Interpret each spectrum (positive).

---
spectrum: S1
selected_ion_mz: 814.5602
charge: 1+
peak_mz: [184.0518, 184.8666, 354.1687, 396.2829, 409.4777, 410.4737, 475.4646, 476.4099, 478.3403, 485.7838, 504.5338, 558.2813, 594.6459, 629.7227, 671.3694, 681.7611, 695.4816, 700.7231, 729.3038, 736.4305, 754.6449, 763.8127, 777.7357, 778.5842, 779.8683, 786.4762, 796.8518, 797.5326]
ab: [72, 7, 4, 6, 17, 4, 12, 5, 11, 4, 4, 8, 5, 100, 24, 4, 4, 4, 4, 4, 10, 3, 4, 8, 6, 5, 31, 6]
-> Ion formula probably C44H81NO10P+. This scan alone may not settle the call. Some main peaks are unassigned, so the spectrum may be mixed. Observed at 47.8 min.

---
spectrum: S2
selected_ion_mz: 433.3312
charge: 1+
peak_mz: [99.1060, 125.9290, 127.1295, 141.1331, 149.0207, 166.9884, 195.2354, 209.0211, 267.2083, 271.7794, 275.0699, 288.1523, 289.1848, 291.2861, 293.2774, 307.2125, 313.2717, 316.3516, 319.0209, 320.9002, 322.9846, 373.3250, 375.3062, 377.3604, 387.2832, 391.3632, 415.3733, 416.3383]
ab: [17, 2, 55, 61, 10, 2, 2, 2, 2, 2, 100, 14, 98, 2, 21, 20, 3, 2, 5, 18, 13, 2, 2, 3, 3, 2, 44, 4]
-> Ion formula probably C27H45O4+. This scan alone may not settle the call. Some main peaks are unassigned, so the spectrum may be mixed. Observed at 46.5 min.

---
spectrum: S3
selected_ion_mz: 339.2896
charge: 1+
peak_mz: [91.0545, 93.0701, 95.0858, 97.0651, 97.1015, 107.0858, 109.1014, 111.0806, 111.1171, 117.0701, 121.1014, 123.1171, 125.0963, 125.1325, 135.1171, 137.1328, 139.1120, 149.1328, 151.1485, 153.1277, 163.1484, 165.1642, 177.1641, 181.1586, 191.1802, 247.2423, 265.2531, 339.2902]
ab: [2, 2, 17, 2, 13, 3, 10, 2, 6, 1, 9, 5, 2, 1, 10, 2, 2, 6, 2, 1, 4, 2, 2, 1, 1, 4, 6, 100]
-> Likely formula C21H40O4 ([M+H-H2O]+, ion C21H39O3+). Estimated probability 0.84. Observed at 47.1 min.
Peak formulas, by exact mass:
91.0545 C7H7+
93.0701 C7H9+
95.0858 C7H11+
97.0651 C6H9O+
97.1015 C7H13+
107.0858 C8H11+
109.1014 C8H13+
111.0806 C7H11O+
111.1171 C8H15+
117.0701 C9H9+
121.1014 C9H13+
123.1171 C9H15+
125.0963 C8H13O+
125.1325 C9H17+
135.1171 C10H15+
137.1328 C10H17+
139.1120 C9H15O+
149.1328 C11H17+ (loss of C10H22O3)
151.1485 C11H19+ (loss of C10H20O3)
153.1277 C10H17O+ (loss of C11H22O2)
163.1484 C12H19+ (loss of C9H20O3)
165.1642 C12H21+ (loss of C9H18O3)
177.1641 C13H21+ (loss of C8H18O3)
181.1586 C12H21O+ (loss of C9H18O2)
191.1802 C14H23+ (loss of C7H16O3)
247.2423 C18H31+ (loss of C3H8O3)
265.2531 C18H33O+ (loss of C3H6O2)
339.2902 C21H39O3+ (precursor)

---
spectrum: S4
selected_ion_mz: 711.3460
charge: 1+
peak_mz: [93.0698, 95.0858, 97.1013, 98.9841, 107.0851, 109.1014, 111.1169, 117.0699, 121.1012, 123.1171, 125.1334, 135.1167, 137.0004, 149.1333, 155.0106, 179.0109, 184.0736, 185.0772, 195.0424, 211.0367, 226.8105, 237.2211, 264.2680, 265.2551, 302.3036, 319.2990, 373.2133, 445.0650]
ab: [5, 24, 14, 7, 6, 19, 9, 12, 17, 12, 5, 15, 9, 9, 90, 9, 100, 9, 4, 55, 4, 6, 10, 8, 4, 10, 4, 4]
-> Low-mass fragments fit 149.1333 C11H17+, 135.1167 C10H15+, 123.1171 C9H15+, 121.1012 C9H13+, 117.0699 C9H9+, 111.1169 C8H15+, 109.1014 C8H13+, 107.0851 C8H11+, 97.1013 C7H13+, 95.0858 C7H11+. Observed at 47.7 min.

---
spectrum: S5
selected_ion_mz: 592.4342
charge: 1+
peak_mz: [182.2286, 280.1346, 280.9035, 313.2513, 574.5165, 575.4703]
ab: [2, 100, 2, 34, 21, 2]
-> The ion is C31H63NO7P+. This scan alone may not settle the call. Observed at 47.7 min.

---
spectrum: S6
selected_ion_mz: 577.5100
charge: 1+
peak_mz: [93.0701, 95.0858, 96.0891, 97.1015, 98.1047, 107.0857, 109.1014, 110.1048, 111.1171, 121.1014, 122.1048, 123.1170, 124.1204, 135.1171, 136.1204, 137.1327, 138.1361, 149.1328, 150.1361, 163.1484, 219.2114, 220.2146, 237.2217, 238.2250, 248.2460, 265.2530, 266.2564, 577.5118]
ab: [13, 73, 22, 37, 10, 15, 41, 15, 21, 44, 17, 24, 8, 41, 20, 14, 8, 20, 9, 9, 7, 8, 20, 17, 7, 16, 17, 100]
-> Low-mass fragments fit 163.1484 C12H19+, 149.1328 C11H17+, 137.1327 C10H17+, 135.1171 C10H15+, 123.1170 C9H15+, 121.1014 C9H13+, 111.1171 C8H15+, 109.1014 C8H13+, 107.0857 C8H11+, 97.1015 C7H13+, 95.0858 C7H11+, 93.0701 C7H9+. Observed at 47.0 min.

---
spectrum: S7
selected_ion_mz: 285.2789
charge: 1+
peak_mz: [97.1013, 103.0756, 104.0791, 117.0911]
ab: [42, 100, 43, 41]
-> [M+H]+ of C18H36O2; probably ethyl hexadecanoate, CCCCCCCCCCCCCCCC(=O)OCC or a near isomer. Estimated probability 0.81. Observed at 46.4 min.
Peak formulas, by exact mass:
97.1013 C7H13+ (loss of C11H24O2)
103.0756 C5H11O2+ (loss of C13H26)
117.0911 C6H13O2+ (loss of C12H24)
Candidates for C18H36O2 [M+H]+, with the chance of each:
Methyl heptadecanoate, CCCCCCCCCCCCCCCCC(=O)OC (0.07)
ethyl hexadecanoate, CCCCCCCCCCCCCCCC(=O)OCC (0.05)
not listed (0.88)

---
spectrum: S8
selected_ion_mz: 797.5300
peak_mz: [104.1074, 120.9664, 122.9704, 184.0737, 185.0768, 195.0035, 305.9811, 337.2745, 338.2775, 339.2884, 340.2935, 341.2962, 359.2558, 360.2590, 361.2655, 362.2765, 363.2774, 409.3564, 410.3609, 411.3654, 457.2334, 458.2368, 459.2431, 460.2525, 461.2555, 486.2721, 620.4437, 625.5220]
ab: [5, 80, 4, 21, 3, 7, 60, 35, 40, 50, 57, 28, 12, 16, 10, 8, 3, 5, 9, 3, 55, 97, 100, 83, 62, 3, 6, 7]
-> Ion formula probably C44H78O10P+. This ion alone may not settle the call. Some main peaks are unassigned, so the spectrum may be mixed. Observed at 47.6 min.

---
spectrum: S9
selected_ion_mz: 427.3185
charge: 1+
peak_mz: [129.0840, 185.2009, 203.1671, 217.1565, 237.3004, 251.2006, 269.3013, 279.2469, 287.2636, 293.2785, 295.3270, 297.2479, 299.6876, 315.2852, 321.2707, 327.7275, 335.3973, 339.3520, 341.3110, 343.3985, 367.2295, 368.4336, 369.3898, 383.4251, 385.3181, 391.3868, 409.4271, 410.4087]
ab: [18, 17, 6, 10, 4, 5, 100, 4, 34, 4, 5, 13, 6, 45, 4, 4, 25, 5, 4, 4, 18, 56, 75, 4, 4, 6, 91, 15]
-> Ion formula probably C26H44NaO3+. This ion alone may not settle the call. Observed at 47.4 min.

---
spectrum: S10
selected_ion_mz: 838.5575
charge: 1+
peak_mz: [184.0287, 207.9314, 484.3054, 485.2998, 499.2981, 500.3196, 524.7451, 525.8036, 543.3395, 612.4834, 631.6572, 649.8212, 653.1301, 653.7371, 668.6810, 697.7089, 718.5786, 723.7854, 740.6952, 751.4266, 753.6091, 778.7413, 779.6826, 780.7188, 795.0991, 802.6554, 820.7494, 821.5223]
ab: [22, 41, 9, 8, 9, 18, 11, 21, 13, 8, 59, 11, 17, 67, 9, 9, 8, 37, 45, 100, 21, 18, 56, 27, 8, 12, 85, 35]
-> Ion formula probably C46H81NO10P+. This scan alone may not settle the call. Some main peaks are unassigned, so the spectrum may be mixed. Observed at 46.6 min.

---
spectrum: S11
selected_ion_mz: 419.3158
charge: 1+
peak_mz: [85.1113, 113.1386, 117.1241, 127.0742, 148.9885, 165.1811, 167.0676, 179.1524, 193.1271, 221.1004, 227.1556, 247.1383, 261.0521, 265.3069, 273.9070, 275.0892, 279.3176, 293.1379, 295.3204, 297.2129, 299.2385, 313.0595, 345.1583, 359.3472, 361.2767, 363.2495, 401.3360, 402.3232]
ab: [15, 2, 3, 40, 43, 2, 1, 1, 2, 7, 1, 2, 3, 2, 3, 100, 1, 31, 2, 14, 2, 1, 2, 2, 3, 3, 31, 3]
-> The ion is C26H43O4+. This scan alone may not settle the call. Some main peaks are unassigned, so the spectrum may be mixed. Observed at 46.7 min.

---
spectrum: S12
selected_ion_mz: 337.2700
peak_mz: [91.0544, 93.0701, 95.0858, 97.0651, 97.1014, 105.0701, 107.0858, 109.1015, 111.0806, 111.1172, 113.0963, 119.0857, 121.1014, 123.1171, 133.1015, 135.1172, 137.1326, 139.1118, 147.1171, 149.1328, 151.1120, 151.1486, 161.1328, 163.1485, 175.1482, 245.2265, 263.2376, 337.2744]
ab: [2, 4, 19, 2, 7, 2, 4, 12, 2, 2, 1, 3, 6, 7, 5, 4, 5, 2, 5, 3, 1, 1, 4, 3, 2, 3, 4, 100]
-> Low-mass fragments fit 137.1326 C10H17+, 135.1172 C10H15+, 133.1015 C10H13+, 123.1171 C9H15+, 121.1014 C9H13+, 119.0857 C9H11+, 111.1172 C8H15+, 109.1015 C8H13+, 107.0858 C8H11+, 105.0701 C8H9+, 97.1014 C7H13+, 97.0651 C6H9O+, 95.0858 C7H11+, 93.0701 C7H9+, 91.0544 C7H7+. Observed at 47.1 min.

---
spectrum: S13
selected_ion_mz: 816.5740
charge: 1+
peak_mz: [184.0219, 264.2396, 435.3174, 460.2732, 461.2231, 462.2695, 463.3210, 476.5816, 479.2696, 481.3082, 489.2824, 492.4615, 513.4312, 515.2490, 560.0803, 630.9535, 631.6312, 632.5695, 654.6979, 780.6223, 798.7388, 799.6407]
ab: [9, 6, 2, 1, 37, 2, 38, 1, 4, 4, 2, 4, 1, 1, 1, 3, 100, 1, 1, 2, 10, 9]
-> The ion is C44H83NO10P+. This scan alone may not settle the call. Observed at 47.5 min.

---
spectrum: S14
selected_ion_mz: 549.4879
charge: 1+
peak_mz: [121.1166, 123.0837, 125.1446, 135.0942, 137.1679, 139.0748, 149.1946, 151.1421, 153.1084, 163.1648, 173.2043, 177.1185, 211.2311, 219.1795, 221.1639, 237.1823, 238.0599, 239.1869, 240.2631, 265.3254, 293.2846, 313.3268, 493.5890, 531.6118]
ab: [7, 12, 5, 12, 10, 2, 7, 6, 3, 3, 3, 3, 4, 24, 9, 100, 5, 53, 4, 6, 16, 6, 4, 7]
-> The ion is C35H65O4+. This scan alone may not settle the call. Observed at 46.7 min.

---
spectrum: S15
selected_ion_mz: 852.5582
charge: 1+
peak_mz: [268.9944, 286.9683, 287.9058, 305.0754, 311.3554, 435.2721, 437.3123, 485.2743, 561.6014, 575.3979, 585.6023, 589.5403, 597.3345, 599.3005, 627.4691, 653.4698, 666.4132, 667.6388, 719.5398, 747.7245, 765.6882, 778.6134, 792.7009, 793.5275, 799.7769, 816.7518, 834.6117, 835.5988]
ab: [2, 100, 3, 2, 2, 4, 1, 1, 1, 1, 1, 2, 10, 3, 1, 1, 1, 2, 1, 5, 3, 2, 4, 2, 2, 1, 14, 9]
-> Ion formula probably C43H83NO13P+. This ion alone may not settle the call. Observed at 46.7 min.

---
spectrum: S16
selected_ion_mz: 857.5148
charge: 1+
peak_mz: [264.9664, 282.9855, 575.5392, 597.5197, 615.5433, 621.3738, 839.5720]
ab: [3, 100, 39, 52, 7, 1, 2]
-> Ion formula probably C43H79NaO13P+. This scan alone may not settle the call. Estimated probability 0.69. Observed at 46.9 min.

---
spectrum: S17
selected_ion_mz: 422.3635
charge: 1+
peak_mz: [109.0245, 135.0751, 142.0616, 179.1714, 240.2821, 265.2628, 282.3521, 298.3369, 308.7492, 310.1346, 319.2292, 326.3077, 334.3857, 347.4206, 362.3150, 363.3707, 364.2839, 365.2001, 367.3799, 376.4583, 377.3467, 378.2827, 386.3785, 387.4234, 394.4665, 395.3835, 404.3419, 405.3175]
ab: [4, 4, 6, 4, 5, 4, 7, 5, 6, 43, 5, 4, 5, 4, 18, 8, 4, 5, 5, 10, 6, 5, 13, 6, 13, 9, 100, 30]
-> Ion formula probably C26H48NO3+. This scan alone may not settle the call. Some main peaks are unassigned, so the spectrum may be mixed. Observed at 47.5 min.

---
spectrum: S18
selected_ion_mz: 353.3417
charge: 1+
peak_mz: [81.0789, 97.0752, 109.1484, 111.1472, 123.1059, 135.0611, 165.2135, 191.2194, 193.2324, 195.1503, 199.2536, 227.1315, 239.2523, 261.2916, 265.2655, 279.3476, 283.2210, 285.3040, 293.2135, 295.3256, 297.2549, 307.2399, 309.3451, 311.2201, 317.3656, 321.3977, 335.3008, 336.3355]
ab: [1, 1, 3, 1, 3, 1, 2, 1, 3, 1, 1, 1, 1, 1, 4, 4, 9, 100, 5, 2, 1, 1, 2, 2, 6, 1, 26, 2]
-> The ion is C23H45O2+. This scan alone may not settle the call. Some main peaks are unassigned, so the spectrum may be mixed. Observed at 47.0 min.

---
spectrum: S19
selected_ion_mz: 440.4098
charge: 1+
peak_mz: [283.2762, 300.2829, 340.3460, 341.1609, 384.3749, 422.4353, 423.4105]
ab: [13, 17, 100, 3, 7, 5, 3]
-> The ion is C27H54NO3+. This scan alone may not settle the call. Some main peaks are unassigned, so the spectrum may be mixed. Observed at 46.8 min.

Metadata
Species: Homo sapiens
Instrument: LTQ Orbitrap Velos
Method: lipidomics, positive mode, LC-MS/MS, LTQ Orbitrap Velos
Treatment: icMERS-CoV infection
Time: 48 h
Extract: MPLEx chloroform/methanol, lipid phase
Material: primary human airway epithelial cells
Study: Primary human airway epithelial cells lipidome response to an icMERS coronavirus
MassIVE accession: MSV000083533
